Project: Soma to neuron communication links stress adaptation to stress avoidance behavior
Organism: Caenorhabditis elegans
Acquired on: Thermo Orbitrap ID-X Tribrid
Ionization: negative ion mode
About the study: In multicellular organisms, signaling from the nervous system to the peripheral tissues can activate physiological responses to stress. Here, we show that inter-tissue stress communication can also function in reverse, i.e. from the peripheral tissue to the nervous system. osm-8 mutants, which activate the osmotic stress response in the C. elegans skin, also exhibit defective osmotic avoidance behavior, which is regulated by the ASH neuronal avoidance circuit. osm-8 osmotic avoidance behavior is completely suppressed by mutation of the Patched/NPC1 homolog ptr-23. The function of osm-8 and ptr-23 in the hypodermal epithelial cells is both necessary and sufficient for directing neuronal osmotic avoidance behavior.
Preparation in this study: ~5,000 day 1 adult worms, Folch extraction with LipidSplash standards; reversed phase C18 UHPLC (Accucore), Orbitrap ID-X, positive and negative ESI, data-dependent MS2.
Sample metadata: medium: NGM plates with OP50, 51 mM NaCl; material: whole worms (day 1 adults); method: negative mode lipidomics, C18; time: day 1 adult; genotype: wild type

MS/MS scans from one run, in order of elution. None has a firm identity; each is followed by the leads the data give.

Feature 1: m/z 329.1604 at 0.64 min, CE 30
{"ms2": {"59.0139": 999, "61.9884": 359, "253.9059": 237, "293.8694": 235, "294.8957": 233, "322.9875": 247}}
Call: Ion formula C16H25O7-; adduct and structure open. A better scan would help confirm this. Some main peaks are unassigned, so the spectrum may be mixed. The spectrum may be mixed.

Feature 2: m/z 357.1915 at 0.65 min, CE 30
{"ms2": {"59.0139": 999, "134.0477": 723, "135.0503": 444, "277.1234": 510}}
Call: Tentative composition C18H29O7-. A better scan would help confirm this. The spectrum may be mixed.

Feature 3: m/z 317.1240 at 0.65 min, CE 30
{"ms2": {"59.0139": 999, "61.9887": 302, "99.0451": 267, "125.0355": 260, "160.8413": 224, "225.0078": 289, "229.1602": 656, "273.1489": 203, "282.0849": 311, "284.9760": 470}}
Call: Ion formula C14H21O8-; adduct and structure open. A better scan would help confirm this. Some main peaks are unassigned, so the spectrum may be mixed. The spectrum may be mixed.

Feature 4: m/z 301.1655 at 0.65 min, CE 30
{"ms2": {"59.0138": [999, "C2H3O2-"], "87.0090": [165, "C3H3O3-"], "87.0452": [162, "C4H7O2-"], "108.9619": 143, "140.0446": 159, "165.8369": 174, "197.1563": 132, "284.9933": 429}}
Call: Tentative composition C15H25O6-. Estimated probability 0.80. The spectrum may be mixed.

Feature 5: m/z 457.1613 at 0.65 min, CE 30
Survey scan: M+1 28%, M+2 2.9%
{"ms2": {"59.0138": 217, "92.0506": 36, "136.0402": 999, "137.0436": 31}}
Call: Formula candidates: C23H25N2O8- (72% of fragment height). If right, neutral C23H26N2O8, [M-H]-. Assuming C23H25N2O8-: main product ions: 136.0402 C7H6NO2-, 59.0138 C2H3O2-. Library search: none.

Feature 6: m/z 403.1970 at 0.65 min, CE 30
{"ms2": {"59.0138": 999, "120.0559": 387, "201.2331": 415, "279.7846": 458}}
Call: Ion formula C19H31O9-; adduct and structure open. A better scan would help confirm this. Some main peaks are unassigned, so the spectrum may be mixed. The spectrum may be mixed.

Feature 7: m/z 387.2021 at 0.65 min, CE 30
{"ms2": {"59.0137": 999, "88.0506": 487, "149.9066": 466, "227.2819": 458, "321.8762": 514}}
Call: Tentative composition C19H31O8-. Some main peaks are unassigned, so the spectrum may be mixed. The spectrum may be mixed.

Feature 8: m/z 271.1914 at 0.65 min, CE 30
{"ms2": {"59.0140": [799, "C2H3O2-"], "268.9970": 299, "271.1921": [999, "C15H27O4- precursor"]}}
Call: Ion formula C15H27O4-; adduct and structure open. A better scan would help confirm this. Estimated probability 0.97. The spectrum may be mixed.

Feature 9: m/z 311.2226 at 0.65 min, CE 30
{"ms2": {"223.2061": [639, "C15H27O- (loss of C3H4O3)"], "230.2722": 533, "311.2193": [999, "C18H31O4- precursor"]}}
Call: Tentative composition C18H31O4-. A better scan would help confirm this. Estimated probability 0.88. The spectrum may be mixed.

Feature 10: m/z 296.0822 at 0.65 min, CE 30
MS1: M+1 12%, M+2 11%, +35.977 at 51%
{"ms2": {"61.9883": 287, "134.0472": [999, "C5H4N5- (loss of C6H10O3S)"]}}
Call: Tentative composition C11H14N5O3S-. A better scan would help confirm this. Estimated probability 0.80.

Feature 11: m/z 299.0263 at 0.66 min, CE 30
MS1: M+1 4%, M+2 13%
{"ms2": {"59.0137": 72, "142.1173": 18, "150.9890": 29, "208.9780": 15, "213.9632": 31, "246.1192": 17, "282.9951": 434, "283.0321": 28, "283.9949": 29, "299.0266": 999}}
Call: Formula candidates: C9H7N4O8- (60% of fragment height). If right, neutral C9H8N4O8, [M-H]-. Assuming C9H7N4O8-: fragments: 150.9890 C3H3O7-, 59.0137 C2H3O2-. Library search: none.

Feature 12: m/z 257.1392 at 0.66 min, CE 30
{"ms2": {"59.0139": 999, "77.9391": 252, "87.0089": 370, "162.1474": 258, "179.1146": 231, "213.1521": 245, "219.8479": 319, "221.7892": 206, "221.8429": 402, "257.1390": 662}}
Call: Ion formula C13H21O5-; adduct and structure open. A better scan would help confirm this. The spectrum may be mixed.

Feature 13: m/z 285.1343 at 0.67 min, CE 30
{"ms2": {"59.0138": [999, "C2H3O2-"], "91.0510": 147, "111.0451": [157, "C6H7O2- (loss of C8H14O4)"], "125.0968": [119, "C8H13O- (loss of C6H8O5)"], "203.0297": 150}}
Call: C14H21O6-; most likely C14H22O6 as [M-H]-. No structure assigned. Estimated probability 0.71. The spectrum may be mixed.

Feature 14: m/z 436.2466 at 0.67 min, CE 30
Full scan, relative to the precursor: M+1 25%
{"ms2": {"61.9883": 227, "98.0806": 86, "152.9954": [104, "C3H6O5P-"], "171.0068": [162, "C3H8O6P-"], "182.9691": [79, "C3H4O7P-"], "270.0733": 77, "399.9701": 88, "422.7202": 80, "436.2478": [999, "C20H39NO7P- precursor"]}}
Call: Tentative composition C20H39NO7P-. A better scan would help confirm this. Estimated probability 0.72.

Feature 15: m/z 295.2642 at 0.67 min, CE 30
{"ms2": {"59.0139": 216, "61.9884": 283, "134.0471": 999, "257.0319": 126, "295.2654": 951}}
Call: Tentative composition C19H35O2-. A better scan would help confirm this. Some main peaks are unassigned, so the spectrum may be mixed. The spectrum may be mixed.

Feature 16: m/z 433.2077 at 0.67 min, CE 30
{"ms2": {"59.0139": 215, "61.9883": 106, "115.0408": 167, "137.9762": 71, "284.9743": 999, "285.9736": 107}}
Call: Tentative composition C20H33O10-. A better scan would help confirm this. Some main peaks are unassigned, so the spectrum may be mixed. The spectrum may be mixed.

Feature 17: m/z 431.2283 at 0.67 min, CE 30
{"ms2": {"59.0140": [999, "C2H3O2-"], "112.9856": 806, "184.1306": 363, "209.1189": [420, "C12H17O3-"]}}
Call: Ion formula C21H35O9-; adduct and structure open. A better scan would help confirm this. Estimated probability 0.98. The spectrum may be mixed.

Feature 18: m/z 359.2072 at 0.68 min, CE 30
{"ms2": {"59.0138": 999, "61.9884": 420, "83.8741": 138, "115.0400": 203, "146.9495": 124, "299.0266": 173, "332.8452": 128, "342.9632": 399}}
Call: Tentative composition C18H31O7-. The spectrum may be mixed.

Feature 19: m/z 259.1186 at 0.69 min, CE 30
{"ms2": {"59.0139": [999, "C2H3O2-"], "79.9405": 264, "87.0088": [737, "C3H3O3- (loss of C9H16O3)"], "252.0511": 289, "259.1195": [702, "C12H19O6- precursor"]}}
Call: C12H19O6-; most likely C12H20O6 as [M-H]-. No structure assigned. Estimated probability 0.73. The spectrum may be mixed.

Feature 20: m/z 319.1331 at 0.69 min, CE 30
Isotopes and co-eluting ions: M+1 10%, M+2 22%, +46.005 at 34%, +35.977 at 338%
{"ms2": {"59.0138": [999, "C2H3O2-"], "61.9883": 307, "88.9831": 140, "128.0714": [114, "C6H10NO2- (loss of C7H13NO3S)"], "130.0329": [191, "C5H8NOS- (loss of C8H15NO4)"], "277.1241": 528, "286.9748": 153}}
Call: Ion formula C13H23N2O5S-; adduct and structure open. Likely class: Carboxylic acids and derivatives. A better scan would help confirm this. Estimated probability 0.98.

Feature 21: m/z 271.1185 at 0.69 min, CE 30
{"ms2": {"59.0139": [999, "C2H3O2-"], "94.9246": 410, "99.0086": [320, "C4H3O3- (loss of C9H16O3)"], "137.0598": [286, "C8H9O2- (loss of C5H10O4)"], "259.7967": 310}}
Call: Tentative composition C13H19O6-. Estimated probability 0.85. The spectrum may be mixed.

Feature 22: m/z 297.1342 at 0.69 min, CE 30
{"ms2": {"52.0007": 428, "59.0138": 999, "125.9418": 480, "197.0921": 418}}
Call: Tentative composition C15H21O6-. A better scan would help confirm this. The spectrum may be mixed.

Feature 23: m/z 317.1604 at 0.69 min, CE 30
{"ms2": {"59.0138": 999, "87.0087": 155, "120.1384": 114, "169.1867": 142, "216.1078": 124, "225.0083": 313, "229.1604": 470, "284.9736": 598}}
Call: Ion formula C15H25O7-; adduct and structure open. A better scan would help confirm this. Some main peaks are unassigned, so the spectrum may be mixed. The spectrum may be mixed.

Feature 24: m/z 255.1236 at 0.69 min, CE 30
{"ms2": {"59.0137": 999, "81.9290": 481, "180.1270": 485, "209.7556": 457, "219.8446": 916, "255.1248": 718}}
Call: Tentative composition C13H19O5-. The spectrum may be mixed.

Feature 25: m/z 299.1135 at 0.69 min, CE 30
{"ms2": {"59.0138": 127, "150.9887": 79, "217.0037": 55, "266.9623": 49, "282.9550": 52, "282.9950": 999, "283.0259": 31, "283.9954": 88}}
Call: Ion formula C14H19O7-; adduct and structure open. Another ion of the same compound would help confirm this. The spectrum may be mixed.

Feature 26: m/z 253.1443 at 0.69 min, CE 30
{"ms2": {"140.0642": 194, "209.1544": [999, "C13H21O2- (loss of CO2)"]}}
Call: C14H21O4-; most likely C14H22O4 as [M-H]-. No structure assigned. A better scan would help confirm this. Estimated probability 0.74. The spectrum may be mixed.
Ranked candidates for C14H22O4 [M-H]-: C=C1C(=O)OC(CCCCCCCC)C1C(=O)O: 0.23 | 4-methyl-2-octyl-5-oxo-2H-furan-3-carboxylic acid, CCCCCCCCC1OC(=O)C(C)=C1C(=O)O: 0.04 | other: 0.73

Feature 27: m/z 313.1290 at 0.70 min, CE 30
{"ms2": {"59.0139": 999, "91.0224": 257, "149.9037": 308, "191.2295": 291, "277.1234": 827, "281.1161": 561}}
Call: Tentative composition C15H21O7-. A better scan would help confirm this. Some main peaks are unassigned, so the spectrum may be mixed. The spectrum may be mixed.

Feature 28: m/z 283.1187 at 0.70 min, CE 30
{"ms2": {"59.0138": [999, "C2H3O2-"], "92.9274": 162, "99.0451": [290, "C5H7O2- (loss of C9H12O4)"], "239.1691": 244, "239.2019": 257}}
Call: Tentative composition C14H19O6-. A better scan would help confirm this. Estimated probability 0.77. The spectrum may be mixed.

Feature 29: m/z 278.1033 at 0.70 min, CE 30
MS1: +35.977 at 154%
{"ms2": {"59.0139": [842, "C2H3O2-"], "61.9883": 594, "116.0507": [638, "C8H6N- (loss of C6H10O5)"], "164.0577": 999, "270.7519": 478}}
Call: Tentative composition C14H16NO5-. A better scan would help confirm this. Estimated probability 0.89.

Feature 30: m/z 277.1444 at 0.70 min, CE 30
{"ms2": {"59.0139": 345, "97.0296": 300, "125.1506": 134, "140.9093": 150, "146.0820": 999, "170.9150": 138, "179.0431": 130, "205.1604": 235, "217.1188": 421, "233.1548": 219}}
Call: Tentative composition C16H21O4-. Some main peaks are unassigned, so the spectrum may be mixed. The spectrum may be mixed.

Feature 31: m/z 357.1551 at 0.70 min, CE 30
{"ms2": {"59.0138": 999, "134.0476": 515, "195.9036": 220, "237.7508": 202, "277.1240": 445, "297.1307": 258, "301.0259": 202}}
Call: Tentative composition C17H25O8-. A better scan would help confirm this. Some main peaks are unassigned, so the spectrum may be mixed. The spectrum may be mixed.

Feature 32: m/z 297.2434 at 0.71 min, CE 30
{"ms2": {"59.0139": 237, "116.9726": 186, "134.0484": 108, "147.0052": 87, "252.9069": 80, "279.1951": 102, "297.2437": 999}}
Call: Tentative composition C18H33O3-. The spectrum may be mixed.

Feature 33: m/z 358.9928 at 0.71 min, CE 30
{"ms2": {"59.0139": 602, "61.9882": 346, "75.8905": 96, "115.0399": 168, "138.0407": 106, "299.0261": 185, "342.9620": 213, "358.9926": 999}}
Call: No formula scored well. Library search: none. The spectrum may be mixed.

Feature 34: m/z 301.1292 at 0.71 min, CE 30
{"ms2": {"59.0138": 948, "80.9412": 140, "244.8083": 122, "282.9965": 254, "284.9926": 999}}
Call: Tentative composition C14H21O7-. A better scan would help confirm this. The spectrum may be mixed.
